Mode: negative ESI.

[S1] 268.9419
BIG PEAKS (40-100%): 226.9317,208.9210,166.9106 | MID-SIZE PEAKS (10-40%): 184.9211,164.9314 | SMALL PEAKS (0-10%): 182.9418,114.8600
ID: Likely inorganic or metal-containing ion. Observed at 1954 s.

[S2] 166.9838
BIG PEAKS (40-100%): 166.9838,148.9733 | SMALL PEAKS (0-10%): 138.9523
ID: Likely inorganic or metal-containing ion. Observed at 1955 s.

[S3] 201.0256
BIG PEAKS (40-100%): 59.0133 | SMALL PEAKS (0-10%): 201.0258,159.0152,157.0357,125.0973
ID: Ranked ion formulas (unconfirmed): C5H13O4S2- 0.14. Observed at 1956 s.

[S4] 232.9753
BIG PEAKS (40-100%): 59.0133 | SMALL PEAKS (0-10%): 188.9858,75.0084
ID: Fragments with one fitting formula: 59.0133 C2H3O2-. Ranked ion formulas (unconfirmed): C7H5O7S- 0.25. Observed at 1958 s.

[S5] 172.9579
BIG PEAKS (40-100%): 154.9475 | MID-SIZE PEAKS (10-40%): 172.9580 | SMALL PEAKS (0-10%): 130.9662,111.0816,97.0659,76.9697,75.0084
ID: Likely inorganic or metal-containing ion. Observed at 1959 s.

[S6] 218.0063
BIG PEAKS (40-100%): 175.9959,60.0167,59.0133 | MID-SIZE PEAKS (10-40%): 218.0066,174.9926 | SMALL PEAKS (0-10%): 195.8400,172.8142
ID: Precursor loses C2H2O to 175.9959. Fragments with one fitting formula: 59.0133 C2H3O2-. Observed at 1960 s.

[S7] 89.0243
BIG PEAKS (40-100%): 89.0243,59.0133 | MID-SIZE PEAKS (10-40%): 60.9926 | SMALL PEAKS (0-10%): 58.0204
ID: Best ion formula, uncertain: C3H5O3-. Observed at 1961 s.
Peak assignments: 59.0133 = C2H3O2- (loss of CH2O); 60.9926 = CHO3- (loss of C2H4); 89.0243 = precursor

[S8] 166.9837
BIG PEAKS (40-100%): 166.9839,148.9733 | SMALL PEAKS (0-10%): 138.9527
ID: Probably not a sample metabolite as such: iron adduct ion, FeC3H11O2S-. This scan alone may not settle the call. Observed at 1962 s.

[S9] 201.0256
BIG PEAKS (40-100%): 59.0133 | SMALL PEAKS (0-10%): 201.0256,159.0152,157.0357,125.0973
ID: Ranked ion formulas (unconfirmed): C5H13O4S2- 0.12. Observed at 1963 s.

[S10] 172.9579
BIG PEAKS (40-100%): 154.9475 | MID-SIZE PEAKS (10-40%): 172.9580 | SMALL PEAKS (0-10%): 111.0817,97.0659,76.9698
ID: Likely inorganic or metal-containing ion. Observed at 1967 s.

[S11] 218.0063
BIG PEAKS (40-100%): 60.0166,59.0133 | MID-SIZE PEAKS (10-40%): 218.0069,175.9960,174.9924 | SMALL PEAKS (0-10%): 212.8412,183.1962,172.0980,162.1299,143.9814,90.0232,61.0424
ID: Precursor loses C2H2O to 175.9960. Fragments with one fitting formula: 59.0133 C2H3O2-. Observed at 1967 s.

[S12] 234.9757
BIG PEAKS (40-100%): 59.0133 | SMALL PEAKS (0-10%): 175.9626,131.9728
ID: Fragments with one fitting formula: 59.0133 C2H3O2-. Ranked ion formulas (unconfirmed): C6H4ClN2O6- 0.19. Observed at 1969 s.

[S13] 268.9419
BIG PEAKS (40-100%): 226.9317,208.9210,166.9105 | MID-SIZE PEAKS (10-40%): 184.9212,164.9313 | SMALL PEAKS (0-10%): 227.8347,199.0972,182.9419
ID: Likely inorganic or metal-containing ion. Observed at 1969 s.

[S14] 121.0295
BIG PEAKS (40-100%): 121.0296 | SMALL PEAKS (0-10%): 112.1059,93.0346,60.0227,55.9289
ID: The ion is C7H5O2-. Observed at 1972 s.

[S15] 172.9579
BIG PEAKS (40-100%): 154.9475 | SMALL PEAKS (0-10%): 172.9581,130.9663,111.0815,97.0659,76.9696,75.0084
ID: Likely inorganic or metal-containing ion. Observed at 1974 s.

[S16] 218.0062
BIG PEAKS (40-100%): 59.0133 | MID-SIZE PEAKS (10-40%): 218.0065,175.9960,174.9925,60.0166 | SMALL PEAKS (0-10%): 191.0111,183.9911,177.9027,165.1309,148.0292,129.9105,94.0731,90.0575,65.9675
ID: Precursor loses C2H2O to 175.9960. Fragments with one fitting formula: 59.0133 C2H3O2-. Observed at 1975 s.

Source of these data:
Species: Mus musculus
Instrument: Thermo Exactive Plus Orbitrap
Study design: Mouse bone marrow-derived macrophages were stimulated with LPS, cystine starvation, or both to study a lytic cell death driven by innate immune signaling and metabolic disruption. Polar metabolites were profiled by untargeted HILIC LC-MS in positive and negative modes.
Genotype: wild type
Treatment: cystine starvation
Material: bone marrow-derived macrophages
Method: HILIC, negative mode
Time: 9 h
Title: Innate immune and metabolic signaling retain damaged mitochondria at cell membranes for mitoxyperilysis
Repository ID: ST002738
